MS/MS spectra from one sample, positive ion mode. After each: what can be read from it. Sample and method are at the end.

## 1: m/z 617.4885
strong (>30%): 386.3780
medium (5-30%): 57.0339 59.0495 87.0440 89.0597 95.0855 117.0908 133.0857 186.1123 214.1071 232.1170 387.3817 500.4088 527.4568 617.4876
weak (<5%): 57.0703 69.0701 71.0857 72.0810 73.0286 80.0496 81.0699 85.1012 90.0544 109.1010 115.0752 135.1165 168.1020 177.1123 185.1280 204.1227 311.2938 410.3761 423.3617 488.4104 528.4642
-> Candidate ion formulas, none certain: C37H65N2O5+, score 0.46. Fragments with one fitting formula: 95.0855 C7H11+, 89.0597 C4H9O2+, 87.0440 C4H7O2+, 59.0495 C3H7O+, 57.0339 C3H5O+. Often a marker: 89.0597 (polyethylene glycol unit); isomers are possible. RT 8.3 min.

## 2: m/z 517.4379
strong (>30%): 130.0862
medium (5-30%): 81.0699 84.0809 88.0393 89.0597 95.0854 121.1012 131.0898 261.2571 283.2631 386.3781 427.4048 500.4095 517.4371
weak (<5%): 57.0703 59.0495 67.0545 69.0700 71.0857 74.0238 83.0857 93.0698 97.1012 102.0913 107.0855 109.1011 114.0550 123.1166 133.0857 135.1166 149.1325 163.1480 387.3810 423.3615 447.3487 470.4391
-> Candidate ion formulas, none certain: C32H57N2O3+, score 0.67. If C32H57N2O3+: fragment formulas: 500.4095 C32H54NO3+, 427.4048 C29H51N2+, 423.3615 C30H47O+, 386.3781 C27H48N+, 283.2631 C18H35O2+, 261.2571 C19H33+, 149.1325 C11H17+, 135.1166 C10H15+, 130.0862 C6H12NO2+, 121.1012 C9H13+, 114.0550 C5H8NO2+, 109.1011 C8H13+, 95.0854 C7H11+, 88.0393 C3H6NO2+, 84.0809 C5H10N+, 81.0699 C6H9+. RT 8.0 min.

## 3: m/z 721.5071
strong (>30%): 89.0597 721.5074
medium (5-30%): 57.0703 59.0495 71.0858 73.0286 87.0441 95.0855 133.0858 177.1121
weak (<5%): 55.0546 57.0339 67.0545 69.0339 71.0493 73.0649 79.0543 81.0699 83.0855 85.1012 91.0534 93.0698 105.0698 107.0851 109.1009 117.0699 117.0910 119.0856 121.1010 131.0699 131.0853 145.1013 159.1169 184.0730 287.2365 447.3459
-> Likely formula C36H74O12 ([M+Na]+, ion C36H74NaO12+). Another ion of the same compound would help confirm this. (p = 0.72). RT 7.5 min.
Annotated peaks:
721.5074 precursor
287.2365 C20H31O+
177.1121 C8H17O4+
159.1169 C12H15+
145.1013 C11H13+
131.0853 C10H11+
131.0699 C6H11O3+
121.1010 C9H13+
119.0856 C9H11+
117.0910 C6H13O2+
117.0699 C9H9+
109.1009 C8H13+
107.0851 C8H11+
105.0698 C8H9+
95.0855 C7H11+
93.0698 C7H9+
91.0534 C7H7+
89.0597 C4H9O2+
87.0441 C4H7O2+
85.1012 C6H13+
83.0855 C6H11+
81.0699 C6H9+
79.0543 C6H7+
73.0649 C4H9O+
73.0286 C3H5O2+
71.0858 C5H11+
71.0493 C4H7O+
69.0339 C4H5O+
67.0545 C5H7+
59.0495 C3H7O+
57.0703 C4H9+
57.0339 C3H5O+
55.0546 C4H7+

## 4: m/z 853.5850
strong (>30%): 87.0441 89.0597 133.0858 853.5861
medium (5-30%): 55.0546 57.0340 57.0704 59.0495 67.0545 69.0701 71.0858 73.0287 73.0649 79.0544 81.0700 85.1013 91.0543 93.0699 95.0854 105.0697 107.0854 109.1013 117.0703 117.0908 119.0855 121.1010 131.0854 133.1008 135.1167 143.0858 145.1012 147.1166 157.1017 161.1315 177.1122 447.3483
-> Likely formula C42H86O15 ([M+Na]+, ion C42H86NaO15+). Likely class: Organooxygen compounds. Another ion of the same compound would help confirm this. (p = 0.74). RT 7.4 min.
Annotated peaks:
853.5861 precursor
447.3483 C28H47O4+
177.1122 C8H17O4+
161.1315 C12H17+
157.1017 C12H13+
147.1166 C11H15+
145.1012 C11H13+
143.0858 C11H11+
135.1167 C10H15+
131.0854 C10H11+
121.1010 C9H13+
119.0855 C9H11+
117.0908 C6H13O2+
117.0703 C9H9+
109.1013 C8H13+
107.0854 C8H11+
105.0697 C8H9+
95.0854 C7H11+
93.0699 C7H9+
91.0543 C7H7+
89.0597 C4H9O2+
87.0441 C4H7O2+
85.1013 C6H13+
81.0700 C6H9+
79.0544 C6H7+
73.0649 C4H9O+
73.0287 C3H5O2+
71.0858 C5H11+
69.0701 C5H9+
67.0545 C5H7+
59.0495 C3H7O+
57.0704 C4H9+
57.0340 C3H5O+
55.0546 C4H7+

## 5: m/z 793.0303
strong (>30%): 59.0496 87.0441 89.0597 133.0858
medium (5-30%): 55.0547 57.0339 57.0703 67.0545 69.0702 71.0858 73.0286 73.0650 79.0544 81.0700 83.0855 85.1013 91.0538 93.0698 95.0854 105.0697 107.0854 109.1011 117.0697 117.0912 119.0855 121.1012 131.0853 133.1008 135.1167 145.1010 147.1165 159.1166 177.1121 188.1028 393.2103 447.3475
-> Fragments with one fitting formula: 159.1166 C12H15+, 147.1165 C11H15+, 145.1010 C11H13+, 135.1167 C10H15+, 131.0853 C10H11+, 121.1012 C9H13+, 119.0855 C9H11+, 117.0912 C6H13O2+, 117.0697 C9H9+, 109.1011 C8H13+, 107.0854 C8H11+, 105.0697 C8H9+, 95.0854 C7H11+, 93.0698 C7H9+, 91.0538 C7H7+, 89.0597 C4H9O2+, 87.0441 C4H7O2+, 85.1013 C6H13+, 83.0855 C6H11+, 81.0700 C6H9+, 79.0544 C6H7+, 73.0650 C4H9O+, 73.0286 C3H5O2+, 71.0858 C5H11+, 69.0702 C5H9+, 67.0545 C5H7+, 59.0496 C3H7O+, 57.0703 C4H9+, 57.0339 C3H5O+, 55.0547 C4H7+. Often a marker: 89.0597 (polyethylene glycol unit); isomers are possible. RT 8.0 min.

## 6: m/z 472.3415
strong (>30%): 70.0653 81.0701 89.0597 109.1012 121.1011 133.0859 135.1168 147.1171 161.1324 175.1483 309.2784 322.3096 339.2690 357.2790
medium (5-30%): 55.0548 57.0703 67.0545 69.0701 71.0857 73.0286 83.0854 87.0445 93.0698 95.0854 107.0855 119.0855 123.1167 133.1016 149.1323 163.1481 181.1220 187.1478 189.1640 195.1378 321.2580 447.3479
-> Best ion formula, uncertain: C29H46NO4+. (p = 0.80). RT 7.9 min.
Annotated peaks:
357.2790 C24H37O2+ loss of C5H9NO2
339.2690 C24H35O+ loss of C5H11NO3
322.3096 C21H40NO+ loss of C8H6O3
321.2580 C24H33+ loss of C5H13NO4
309.2784 C20H37O2+ loss of C9H9NO2
195.1378 C12H19O2+
189.1640 C14H21+
187.1478 C14H19+
181.1220 C11H17O2+
175.1483 C13H19+
163.1481 C12H19+
161.1324 C12H17+
149.1323 C11H17+
147.1171 C11H15+
135.1168 C10H15+
123.1167 C9H15+
121.1011 C9H13+
119.0855 C9H11+
109.1012 C8H13+
107.0855 C8H11+
95.0854 C7H11+
93.0698 C7H9+
87.0445 C4H7O2+
83.0854 C6H11+
81.0701 C6H9+
73.0286 C3H5O2+
71.0857 C5H11+
70.0653 C4H8N+
69.0701 C5H9+
67.0545 C5H7+
57.0703 C4H9+
55.0548 C4H7+

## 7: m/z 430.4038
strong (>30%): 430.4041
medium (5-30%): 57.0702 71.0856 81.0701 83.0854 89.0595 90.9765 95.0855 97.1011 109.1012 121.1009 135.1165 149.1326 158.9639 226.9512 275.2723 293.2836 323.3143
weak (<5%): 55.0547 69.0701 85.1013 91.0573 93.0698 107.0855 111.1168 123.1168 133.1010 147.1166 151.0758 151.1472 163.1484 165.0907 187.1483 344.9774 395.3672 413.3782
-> Mass differences fit NH3 to 413.3782. Fragments with one fitting formula: 163.1484 C12H19+, 151.1472 C11H19+, 151.0758 C9H11O2+, 149.1326 C11H17+, 147.1166 C11H15+, 135.1165 C10H15+, 123.1168 C9H15+, 121.1009 C9H13+, 111.1168 C8H15+, 109.1012 C8H13+, 107.0855 C8H11+, 97.1011 C7H13+, 95.0855 C7H11+, 93.0698 C7H9+, 89.0595 C4H9O2+, 85.1013 C6H13+, 83.0854 C6H11+, 81.0701 C6H9+, 71.0856 C5H11+, 69.0701 C5H9+, 57.0702 C4H9+, 55.0547 C4H7+. Often a marker: 89.0595 (polyethylene glycol unit); isomers are possible. RT 7.9 min.

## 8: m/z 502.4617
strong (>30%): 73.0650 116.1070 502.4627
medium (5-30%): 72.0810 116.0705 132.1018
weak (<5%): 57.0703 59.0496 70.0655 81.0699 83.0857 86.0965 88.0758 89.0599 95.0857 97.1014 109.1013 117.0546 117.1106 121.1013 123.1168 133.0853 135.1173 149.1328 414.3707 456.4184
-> Best ion formula, uncertain: C33H60NO2+. (p = 0.57). RT 8.7 min.
Annotated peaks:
502.4627 precursor
132.1018 C6H14NO2+
116.1070 C6H14NO+
116.0705 C5H10NO2+
95.0857 C7H11+
86.0965 C5H12N+
81.0699 C6H9+
73.0650 C4H9O+
72.0810 C4H10N+
59.0496 C3H7O+

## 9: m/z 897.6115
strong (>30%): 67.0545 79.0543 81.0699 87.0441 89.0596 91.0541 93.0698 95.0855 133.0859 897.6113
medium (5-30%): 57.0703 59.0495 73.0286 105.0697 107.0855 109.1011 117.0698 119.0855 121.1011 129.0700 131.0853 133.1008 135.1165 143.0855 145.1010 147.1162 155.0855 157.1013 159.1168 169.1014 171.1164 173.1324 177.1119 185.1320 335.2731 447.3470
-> Likely formula C44H90O16 ([M+Na]+, ion C44H90NaO16+). Likely class: Organooxygen compounds. Another ion of the same compound would help confirm this. (p = 0.86). RT 7.4 min.
Annotated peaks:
897.6113 precursor
447.3470 C28H47O4+
335.2731 C25H35+
185.1320 C14H17+
177.1119 C8H17O4+
173.1324 C13H17+
171.1164 C13H15+
169.1014 C13H13+
159.1168 C12H15+
157.1013 C12H13+
155.0855 C12H11+
147.1162 C11H15+
145.1010 C11H13+
143.0855 C11H11+
135.1165 C10H15+
131.0853 C10H11+
129.0700 C10H9+
121.1011 C9H13+
119.0855 C9H11+
117.0698 C9H9+
109.1011 C8H13+
107.0855 C8H11+
105.0697 C8H9+
95.0855 C7H11+
93.0698 C7H9+
91.0541 C7H7+
89.0596 C4H9O2+
87.0441 C4H7O2+
81.0699 C6H9+
79.0543 C6H7+
73.0286 C3H5O2+
67.0545 C5H7+
59.0495 C3H7O+
57.0703 C4H9+

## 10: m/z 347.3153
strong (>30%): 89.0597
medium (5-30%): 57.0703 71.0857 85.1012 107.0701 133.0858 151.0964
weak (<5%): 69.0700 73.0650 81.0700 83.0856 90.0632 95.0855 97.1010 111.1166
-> Likely 2-[2-(2-tetradecoxyethoxy)ethoxy]ethanol, CCCCCCCCCCCCCCOCCOCCOCCO or a close isomer (C20H42O4, [M+H]+). Likely class: Organooxygen compounds. (p = 0.71). RT 7.8 min.
Annotated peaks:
151.0964 C6H15O4+ loss of C14H28
107.0701 C4H11O3+
85.1012 C6H13+
71.0857 C5H11+
57.0703 C4H9+
Structure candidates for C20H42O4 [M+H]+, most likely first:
2-[2-(2-tetradecoxyethoxy)ethoxy]ethanol, CCCCCCCCCCCCCCOCCOCCOCCO (71%)
not listed (29%)

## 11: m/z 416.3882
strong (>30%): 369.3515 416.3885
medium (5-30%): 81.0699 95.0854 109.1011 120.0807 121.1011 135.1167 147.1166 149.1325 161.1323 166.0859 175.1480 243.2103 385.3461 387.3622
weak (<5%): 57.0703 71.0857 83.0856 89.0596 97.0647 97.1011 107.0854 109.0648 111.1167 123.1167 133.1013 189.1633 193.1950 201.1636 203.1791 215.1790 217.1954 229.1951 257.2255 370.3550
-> Likely formula C28H49NO ([M+H]+, ion C28H50NO+). Likely class: Steroids and steroid derivatives. (p = 0.87). RT 7.8 min.
Annotated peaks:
416.3885 precursor
387.3622 C27H47O+ loss of CH3N
385.3461 C27H45O+ loss of CH5N
369.3515 C27H45+ loss of CH5NO
257.2255 C19H29+ loss of C9H21NO
243.2103 C18H27+ loss of C10H23NO
229.1951 C17H25+ loss of C11H25NO
217.1954 C16H25+ loss of C12H25NO
215.1790 C16H23+
203.1791 C15H23+
201.1636 C15H21+
193.1950 C14H25+
189.1633 C14H21+
175.1480 C13H19+
161.1323 C12H17+
149.1325 C11H17+
147.1166 C11H15+
135.1167 C10H15+
123.1167 C9H15+
121.1011 C9H13+
120.0807 C8H10N+
111.1167 C8H15+
109.1011 C8H13+
109.0648 C7H9O+
107.0854 C8H11+
97.1011 C7H13+
97.0647 C6H9O+
95.0854 C7H11+
83.0856 C6H11+
81.0699 C6H9+
71.0857 C5H11+
57.0703 C4H9+
Structure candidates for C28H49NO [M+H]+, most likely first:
CC(C)CCCC(C)C1CCC2C3C(CN)C=C4CC(O)CCC4(C)C3CCC12C (5%)
CONC1CCC2(C)C(=CCC3C2CCC2(C)C(C(C)CCCC(C)C)CCC32)C1 (in silico) (4%)
CC(C)CCCC(C)C1CCC2C3CC=C4CC(O)CCC4(CCN)C3CCC12C (3%)
CC(C)CCCC(C)C1CCC2C3CC=C4CC(NCO)CCC4(C)C3CCC12C (in silico) (3%)
CC(C)CCCC(C)C1CCC2C3CC=C4CC(OCN)CCC4(C)C3CCC12C (in silico) (3%)
not listed (82%)

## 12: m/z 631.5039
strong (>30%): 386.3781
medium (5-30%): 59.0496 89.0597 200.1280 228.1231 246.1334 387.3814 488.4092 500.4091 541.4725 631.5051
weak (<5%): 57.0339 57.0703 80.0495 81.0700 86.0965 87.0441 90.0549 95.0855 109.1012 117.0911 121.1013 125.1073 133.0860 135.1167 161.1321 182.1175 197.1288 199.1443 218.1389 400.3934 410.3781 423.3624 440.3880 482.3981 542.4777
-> Candidate ion formulas, none certain: C38H67N2O5+, score 0.26. Fragments with one fitting formula: 89.0597 C4H9O2+, 59.0496 C3H7O+. RT 8.6 min.

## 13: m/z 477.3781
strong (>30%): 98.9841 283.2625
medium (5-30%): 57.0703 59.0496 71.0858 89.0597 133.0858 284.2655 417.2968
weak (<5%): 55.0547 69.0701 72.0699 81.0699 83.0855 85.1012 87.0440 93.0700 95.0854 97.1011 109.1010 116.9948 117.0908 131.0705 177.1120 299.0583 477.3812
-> Composition C26H53O7+; not identified further. Likely class: Fatty Acyls. (p = 1.00). RT 8.1 min.
Annotated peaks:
477.3812 precursor
283.2625 C18H35O2+ loss of C8H18O5
71.0858 C5H11+
59.0496 C3H7O+
57.0703 C4H9+

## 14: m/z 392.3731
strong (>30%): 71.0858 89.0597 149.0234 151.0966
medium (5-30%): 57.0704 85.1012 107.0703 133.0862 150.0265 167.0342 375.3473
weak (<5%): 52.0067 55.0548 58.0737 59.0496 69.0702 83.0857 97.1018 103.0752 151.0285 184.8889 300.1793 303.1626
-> Composition C22H50NO4+; not identified further. (p = 0.97). RT 8.5 min.
Annotated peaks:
375.3473 C22H47O4+ loss of NH3
151.0966 C6H15O4+
107.0703 C4H11O3+
85.1012 C6H13+
71.0858 C5H11+
57.0704 C4H9+

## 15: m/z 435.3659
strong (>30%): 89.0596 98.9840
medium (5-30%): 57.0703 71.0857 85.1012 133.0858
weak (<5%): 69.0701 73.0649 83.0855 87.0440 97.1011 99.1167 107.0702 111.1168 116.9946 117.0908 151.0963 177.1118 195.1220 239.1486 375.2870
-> Likely formula C24H50O6 ([M+H]+, ion C24H51O6+). Likely class: Organooxygen compounds. (p = 0.94). RT 7.8 min.
Annotated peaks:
239.1486 C10H23O6+ loss of C14H28
85.1012 C6H13+
71.0857 C5H11+
57.0703 C4H9+
Structure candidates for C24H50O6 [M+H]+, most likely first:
CCCCCCCCCCCCCCOCCOCCOCCOCCOCCO (44%)
not listed (56%)

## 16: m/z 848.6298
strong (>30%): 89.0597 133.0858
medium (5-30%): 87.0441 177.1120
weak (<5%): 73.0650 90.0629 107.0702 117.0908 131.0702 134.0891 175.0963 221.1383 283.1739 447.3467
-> Likely formula C42H86O15 ([M+NH4]+, ion C42H90NO15+). Likely class: Organooxygen compounds. (p = 0.78). RT 7.4 min.
Annotated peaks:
177.1120 C8H17O4+
131.0702 C6H11O3+
89.0597 C4H9O2+
87.0441 C4H7O2+
Structure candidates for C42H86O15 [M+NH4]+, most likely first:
CCCCCCCCCCCCCCOCCOCCOCCOCCOCCOCCOCCOCCOCCOCCOCCOCCOCCOCCO (47%)
not listed (53%)

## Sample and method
Organism or sample type: Homo sapiens
Instrument: Q Exactive
Study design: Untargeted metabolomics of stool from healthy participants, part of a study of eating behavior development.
This injection: extract: ethanol-water (9:1); clinical group: healthy; method: C18 RP-UHPLC, Q Exactive, positive mode; material: stool
Study: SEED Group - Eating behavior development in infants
Keywords: Metabolomics
MassIVE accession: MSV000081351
